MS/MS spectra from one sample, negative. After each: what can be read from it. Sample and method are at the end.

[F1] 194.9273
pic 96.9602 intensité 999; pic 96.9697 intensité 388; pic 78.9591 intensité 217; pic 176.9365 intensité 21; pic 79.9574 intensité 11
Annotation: Reads as inorganic or metal-containing ion. (p = 0.80). Eluted at 0.6 min. Collision energy 40.

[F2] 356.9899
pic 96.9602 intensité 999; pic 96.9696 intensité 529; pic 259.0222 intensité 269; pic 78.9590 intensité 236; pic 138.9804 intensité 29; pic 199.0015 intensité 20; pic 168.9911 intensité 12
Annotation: Reads as inorganic or metal-containing ion. (p = 0.80) The spectrum may be mixed. Eluted at 0.6 min. Collision energy 40.

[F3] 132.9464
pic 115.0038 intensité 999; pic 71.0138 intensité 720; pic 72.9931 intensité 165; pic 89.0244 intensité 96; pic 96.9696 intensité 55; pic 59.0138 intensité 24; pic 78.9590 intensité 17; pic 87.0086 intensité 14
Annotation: No confident formula. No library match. The spectrum may be mixed. Eluted at 0.6 min. Collision energy 40.

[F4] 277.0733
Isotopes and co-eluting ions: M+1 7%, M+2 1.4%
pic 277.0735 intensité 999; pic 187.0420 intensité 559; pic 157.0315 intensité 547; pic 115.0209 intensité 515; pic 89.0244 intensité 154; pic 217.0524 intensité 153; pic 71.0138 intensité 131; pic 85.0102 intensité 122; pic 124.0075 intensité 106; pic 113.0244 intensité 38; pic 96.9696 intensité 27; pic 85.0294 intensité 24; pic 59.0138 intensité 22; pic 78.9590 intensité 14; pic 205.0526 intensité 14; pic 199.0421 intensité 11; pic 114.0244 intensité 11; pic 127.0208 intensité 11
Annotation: Losses from the precursor: C2H4O2 to 217.0524, C6H10O5 to 115.0209. No confident formula. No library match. Eluted at 0.7 min. Collision energy 40.

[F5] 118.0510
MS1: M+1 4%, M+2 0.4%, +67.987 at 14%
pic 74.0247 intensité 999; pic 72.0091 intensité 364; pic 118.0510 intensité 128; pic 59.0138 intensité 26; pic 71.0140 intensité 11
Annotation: [M-H]- of C4H9NO3, probably threonine, CC(O)C(N)C(=O)O. (p = 0.73). Eluted at 0.7 min. Collision energy 40.
Structure candidates for C4H9NO3 [M-H]-, most likely first: 0.73 threonine, CC(O)C(N)C(=O)O; 0.16 2,3-dihydroxybutanamide, CC(O)C(O)C(N)=O; 0.11 something else
Annotated peaks: 72.0091 C2H2NO2- loss of C2H6O; 74.0247 C2H4NO2- glycinate; 118.0510 precursor

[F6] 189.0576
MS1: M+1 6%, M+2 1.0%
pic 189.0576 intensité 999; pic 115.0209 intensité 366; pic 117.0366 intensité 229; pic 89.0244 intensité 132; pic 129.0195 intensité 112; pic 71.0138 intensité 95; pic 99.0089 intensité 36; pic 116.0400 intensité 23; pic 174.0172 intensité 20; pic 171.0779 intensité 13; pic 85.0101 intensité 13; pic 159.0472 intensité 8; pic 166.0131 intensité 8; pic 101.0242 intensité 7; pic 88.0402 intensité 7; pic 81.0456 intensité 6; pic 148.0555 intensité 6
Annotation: No confident formula. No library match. Eluted at 0.7 min. Collision energy 40.

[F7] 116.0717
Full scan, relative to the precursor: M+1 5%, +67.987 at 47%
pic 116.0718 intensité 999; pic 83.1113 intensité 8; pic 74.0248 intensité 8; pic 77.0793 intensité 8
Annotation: Ion C5H10NO2-, likely [M-H]- of C5H11NO2; structure open. Eluted at 0.7 min. Collision energy 40.

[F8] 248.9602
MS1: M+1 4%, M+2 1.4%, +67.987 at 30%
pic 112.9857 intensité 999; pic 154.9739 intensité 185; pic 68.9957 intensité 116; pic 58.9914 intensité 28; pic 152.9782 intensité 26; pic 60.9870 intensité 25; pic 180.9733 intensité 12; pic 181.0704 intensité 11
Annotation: Reads as inorganic or metal-containing ion. (p = 0.80). Eluted at 0.7 min. Collision energy 40.

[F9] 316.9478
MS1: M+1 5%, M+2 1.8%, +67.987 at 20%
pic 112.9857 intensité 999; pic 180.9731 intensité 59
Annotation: Reads as salt cluster ion (C5HO6F6Na2-). (p = 0.95). Eluted at 0.7 min. Collision energy 40.

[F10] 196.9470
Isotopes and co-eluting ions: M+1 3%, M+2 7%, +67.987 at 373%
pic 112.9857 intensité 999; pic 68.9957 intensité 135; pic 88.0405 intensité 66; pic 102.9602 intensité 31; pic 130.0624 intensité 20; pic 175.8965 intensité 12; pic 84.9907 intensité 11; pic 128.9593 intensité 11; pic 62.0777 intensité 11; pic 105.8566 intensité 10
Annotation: Reads as salt cluster ion (C3H3O6NaK-). (p = 0.97). Eluted at 0.7 min. Collision energy 40.

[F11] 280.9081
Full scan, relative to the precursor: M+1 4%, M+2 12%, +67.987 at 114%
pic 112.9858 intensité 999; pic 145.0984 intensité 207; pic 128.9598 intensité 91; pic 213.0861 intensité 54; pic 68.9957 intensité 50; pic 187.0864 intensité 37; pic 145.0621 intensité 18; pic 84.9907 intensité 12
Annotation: Reads as salt cluster ion (C4H4O8NaK2-). (p = 0.94). Eluted at 0.8 min. Collision energy 40.

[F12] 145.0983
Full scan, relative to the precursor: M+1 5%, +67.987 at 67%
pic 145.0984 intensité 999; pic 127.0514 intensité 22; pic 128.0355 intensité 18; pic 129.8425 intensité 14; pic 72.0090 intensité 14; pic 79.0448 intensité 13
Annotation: Best ion formula, uncertain: C6H13N2O2-. Eluted at 0.8 min. Collision energy 40.

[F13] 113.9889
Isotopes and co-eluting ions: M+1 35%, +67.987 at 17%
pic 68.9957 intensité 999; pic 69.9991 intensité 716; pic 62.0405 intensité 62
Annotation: [M-H]- of C2HF3O2, probably Trifluoroacetic acid, O=C(O)C(F)(F)F. Likely class: Carboxylic acids and derivatives. The selected precursor is its M+1 isotope peak. (p = 0.77). Eluted at 0.8 min. Collision energy 40.

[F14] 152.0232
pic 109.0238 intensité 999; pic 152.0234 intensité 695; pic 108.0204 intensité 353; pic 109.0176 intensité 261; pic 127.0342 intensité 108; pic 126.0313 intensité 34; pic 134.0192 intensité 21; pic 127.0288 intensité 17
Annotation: No confident formula. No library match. The spectrum may be mixed. Eluted at 1.0 min. Collision energy 40.

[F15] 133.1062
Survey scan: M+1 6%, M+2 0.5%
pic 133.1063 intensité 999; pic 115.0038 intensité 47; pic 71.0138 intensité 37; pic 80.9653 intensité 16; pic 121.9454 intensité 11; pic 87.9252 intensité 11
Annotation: No confident formula. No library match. Eluted at 1.1 min. Collision energy 40.

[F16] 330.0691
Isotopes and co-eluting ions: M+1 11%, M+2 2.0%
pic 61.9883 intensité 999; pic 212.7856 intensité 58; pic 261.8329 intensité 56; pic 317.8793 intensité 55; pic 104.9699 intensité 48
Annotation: No confident formula. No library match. Eluted at 1.7 min. Collision energy 40.

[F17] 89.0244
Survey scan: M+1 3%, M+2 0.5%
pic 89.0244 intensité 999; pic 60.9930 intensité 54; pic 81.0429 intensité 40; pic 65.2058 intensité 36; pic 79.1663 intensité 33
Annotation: Composition C3H5O3-; not identified further. A better scan would help confirm this. Eluted at 2.0 min. Collision energy 40.

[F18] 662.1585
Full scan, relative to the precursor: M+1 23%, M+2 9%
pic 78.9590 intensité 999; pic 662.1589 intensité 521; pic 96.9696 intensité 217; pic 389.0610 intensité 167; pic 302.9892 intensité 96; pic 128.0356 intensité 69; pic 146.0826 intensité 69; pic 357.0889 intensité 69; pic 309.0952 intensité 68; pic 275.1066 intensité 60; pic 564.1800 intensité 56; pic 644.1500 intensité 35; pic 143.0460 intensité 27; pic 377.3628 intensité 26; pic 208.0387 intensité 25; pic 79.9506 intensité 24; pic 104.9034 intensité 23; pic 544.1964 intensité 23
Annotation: No confident formula. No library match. Eluted at 2.2 min. Collision energy 40.

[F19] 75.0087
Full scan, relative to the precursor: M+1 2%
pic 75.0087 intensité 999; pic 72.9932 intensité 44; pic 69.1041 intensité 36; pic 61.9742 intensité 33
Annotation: Composition C2H3O3-; not identified further. A better scan would help confirm this. Eluted at 2.3 min. Collision energy 40.

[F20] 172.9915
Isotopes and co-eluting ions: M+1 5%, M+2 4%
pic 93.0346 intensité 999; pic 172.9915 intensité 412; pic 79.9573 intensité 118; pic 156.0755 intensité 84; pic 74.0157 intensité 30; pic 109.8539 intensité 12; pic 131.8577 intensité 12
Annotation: [M-H]- of C6H6O4S, probably Phenylsulfate, O=S(=O)(O)Oc1ccccc1. (p = 0.78). Eluted at 2.8 min. Collision energy 40.
Structure candidates for C6H6O4S [M-H]-, most likely first: 0.78 Phenylsulfate, O=S(=O)(O)Oc1ccccc1; 0.06 O-phenolsulfonic acid, O=S(=O)(O)c1ccccc1O; 0.16 something else
Annotated peaks: 93.0346 C6H5O- loss of SO3; 172.9915 precursor

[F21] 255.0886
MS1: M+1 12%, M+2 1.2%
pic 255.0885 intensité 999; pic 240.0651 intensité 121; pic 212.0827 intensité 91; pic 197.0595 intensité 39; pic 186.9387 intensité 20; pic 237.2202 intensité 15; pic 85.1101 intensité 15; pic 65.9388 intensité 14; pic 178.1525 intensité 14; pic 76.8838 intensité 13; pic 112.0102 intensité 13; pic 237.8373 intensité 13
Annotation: Losses from the precursor: HNCO to 212.0827. Candidate ion formulas, none certain: C13H11N4O2-, score 0.61. The first would be C13H12N4O2 as [M-H]-. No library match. Eluted at 4.5 min. Collision energy 40.

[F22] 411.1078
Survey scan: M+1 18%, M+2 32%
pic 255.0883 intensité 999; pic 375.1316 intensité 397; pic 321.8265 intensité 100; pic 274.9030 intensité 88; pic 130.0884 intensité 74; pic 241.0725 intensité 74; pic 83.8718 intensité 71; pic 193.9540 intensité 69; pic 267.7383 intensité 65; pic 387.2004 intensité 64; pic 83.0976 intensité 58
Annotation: [M+Cl]- of C17H20N4O6, probably Riboflavin, Cc1cc2nc3c(=O)[nH]c(=O)nc-3n(CC(O)C(O)C(O)CO)c2cc1C. Likely class: Pteridines and derivatives. Another ion of the same compound would help confirm this. (p = 0.73). Eluted at 4.5 min. Collision energy 40.
Annotated peaks: 375.1316 C17H19N4O6- loss of HCl

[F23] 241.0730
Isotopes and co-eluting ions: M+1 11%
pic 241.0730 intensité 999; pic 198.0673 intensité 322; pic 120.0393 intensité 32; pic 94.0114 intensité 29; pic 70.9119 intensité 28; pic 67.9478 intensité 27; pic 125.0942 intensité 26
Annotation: Tentatively lumichrome, Cc1cc2nc3[nH]c(=O)[nH]c(=O)c3nc2cc1C (C12H10N4O2, [M-H]-). Likely class: Pteridines and derivatives. (p = 0.56). Eluted at 5.8 min. Collision energy 40.
Structure candidates for C12H10N4O2 [M-H]-, most likely first: 0.56 lumichrome, Cc1cc2nc3[nH]c(=O)[nH]c(=O)c3nc2cc1C; 0.44 something else
Annotated peaks: 198.0673 C11H8N3O- loss of HNCO; 241.0730 precursor

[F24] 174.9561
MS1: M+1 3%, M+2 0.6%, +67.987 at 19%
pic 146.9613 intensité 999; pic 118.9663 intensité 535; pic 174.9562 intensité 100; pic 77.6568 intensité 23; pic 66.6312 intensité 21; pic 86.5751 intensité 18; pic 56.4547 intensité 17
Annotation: Reads as inorganic or metal-containing ion. A better scan would help confirm this. (p = 0.78). Eluted at 6.3 min. Collision energy 40.

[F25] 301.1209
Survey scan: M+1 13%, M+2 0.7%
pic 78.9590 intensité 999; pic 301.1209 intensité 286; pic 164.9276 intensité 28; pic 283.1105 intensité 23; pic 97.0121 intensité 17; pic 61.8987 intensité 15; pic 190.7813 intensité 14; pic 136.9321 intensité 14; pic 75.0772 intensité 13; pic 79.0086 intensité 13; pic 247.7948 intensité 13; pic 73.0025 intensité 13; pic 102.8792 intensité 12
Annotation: Ion C14H22O5P-, likely [M-H]- of C14H23O5P; structure open. (p = 0.81). Eluted at 7.6 min. Collision energy 40.
Annotated peaks: 78.9590 O3P-; 301.1209 precursor

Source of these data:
Organism or sample type: Mus musculus
Acquired on: Thermo Q Exactive HF hybrid Orbitrap
Time: 2 days
Material: brown adipose tissue
Method: negative mode, BEH C18
Genotype: wild type
Treatment: room temperature control 23 C
Title: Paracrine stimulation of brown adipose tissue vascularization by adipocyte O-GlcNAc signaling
